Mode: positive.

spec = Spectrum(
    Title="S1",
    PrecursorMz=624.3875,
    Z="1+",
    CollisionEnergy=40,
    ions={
    60.0819: (479, "C3H10N+"),
    86.0973: (2929, "C5H12N+"),
    125.0002: (1816, "C2H6O4P+"),
    184.0737: (9999, "C5H15NO4P+"),
    624.3890: (611, "C30H59NO10P+ (precursor)")
}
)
A weak lead: PC 22:1;O2, C30H58NO10P, [M+H]+. Estimated probability 0.94. Elutes at 1.6 min.

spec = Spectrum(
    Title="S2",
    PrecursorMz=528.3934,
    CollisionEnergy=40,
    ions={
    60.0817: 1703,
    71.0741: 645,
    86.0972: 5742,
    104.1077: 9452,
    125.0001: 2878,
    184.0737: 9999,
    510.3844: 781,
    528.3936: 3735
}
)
Low-mass fragments fit 104.1077 C5H14NO+, 86.0972 C5H12N+. Commonly read as 104.1077 (choline), though other structures fit. No formula scored well. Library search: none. Elutes at 1.6 min.

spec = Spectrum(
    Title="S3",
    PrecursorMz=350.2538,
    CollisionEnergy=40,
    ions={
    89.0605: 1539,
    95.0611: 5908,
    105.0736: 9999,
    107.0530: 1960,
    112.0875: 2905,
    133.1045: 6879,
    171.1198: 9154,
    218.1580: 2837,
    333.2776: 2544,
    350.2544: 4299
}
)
Low-mass fragments fit 112.0875 C5H10N3+, 95.0611 C5H7N2+, 89.0605 C4H9O2+. Commonly read as 89.0605 (polyethylene glycol unit), though other structures fit. No formula scored well. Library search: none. Elutes at 1.6 min.

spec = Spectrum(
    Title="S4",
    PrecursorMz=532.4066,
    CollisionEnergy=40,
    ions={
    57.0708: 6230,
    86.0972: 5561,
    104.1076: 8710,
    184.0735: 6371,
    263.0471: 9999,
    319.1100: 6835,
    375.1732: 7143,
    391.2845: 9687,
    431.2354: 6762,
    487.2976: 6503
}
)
Low-mass fragments fit 104.1076 C5H14NO+, 86.0972 C5H12N+. Commonly read as 104.1076 (choline), though other structures fit. No formula scored well. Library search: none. The spectrum may be mixed. Elutes at 1.6 min.

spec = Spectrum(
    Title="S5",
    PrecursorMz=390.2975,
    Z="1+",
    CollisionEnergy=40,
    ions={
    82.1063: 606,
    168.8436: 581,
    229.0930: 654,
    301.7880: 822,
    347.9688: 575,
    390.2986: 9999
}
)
Tentative composition C22H41NNaO3+. This ion alone may not settle the call. Elutes at 1.6 min.

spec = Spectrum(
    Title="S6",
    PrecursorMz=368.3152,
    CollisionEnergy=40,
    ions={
    57.0708: (5151, "C4H9+"),
    67.0553: (4238, "C5H7+"),
    69.0707: (3918, "C5H9+"),
    71.0864: (3747, "C5H11+"),
    81.0708: (7885, "C6H9+"),
    95.0863: (6098, "C7H11+"),
    113.0603: (9999, "C6H9O2+"),
    226.1793: 3838,
    301.8065: 6757,
    333.2794: 6284
}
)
Tentative composition C22H42NO3+. This scan alone may not settle the call. Estimated probability 0.74. Elutes at 1.6 min.

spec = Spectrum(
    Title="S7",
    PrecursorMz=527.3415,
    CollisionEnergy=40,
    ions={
    81.0456: (1191, "C4H5N2+"),
    104.1075: (437, "C5H14NO+"),
    122.0717: (9999, "C6H8N3+"),
    126.0376: (1228, "C6H8NS+"),
    184.0738: 493,
    301.7871: 423,
    406.2776: (958, "C27H36NO2+")
}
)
C30H47N4O2S+; most likely C30H47N4O2S as [M]+. No structure assigned. Likely class: Diazines. Estimated probability 0.76. Elutes at 1.7 min.
Possible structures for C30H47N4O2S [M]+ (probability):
CCCCCC=CCC=CCCCCCCCC(=O)OCCc1sc[n+](Cc2cnc(C)nc2N)c1C (in silico), p=14%
CCCCCC=CCC=CCCCCCCCC(=O)Nc1nc(C)ncc1C[n+]1csc(CCO)c1C (in silico), p=5%
not listed, p=81%

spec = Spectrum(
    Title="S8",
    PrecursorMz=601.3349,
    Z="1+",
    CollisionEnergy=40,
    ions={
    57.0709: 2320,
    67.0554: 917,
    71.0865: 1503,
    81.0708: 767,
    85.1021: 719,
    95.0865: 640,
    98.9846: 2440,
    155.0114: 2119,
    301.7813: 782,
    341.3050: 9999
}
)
Composition C27H54O12P+; not identified further. Elutes at 1.7 min.

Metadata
Organism: Homo sapiens; Rickettsia parkeri
Acquired on: Thermo Q Exactive HF hybrid Orbitrap
Time: 4 days
Strain: A549
Material: A549 cells
Treatment: Rickettsia parkeri infection
Dataset: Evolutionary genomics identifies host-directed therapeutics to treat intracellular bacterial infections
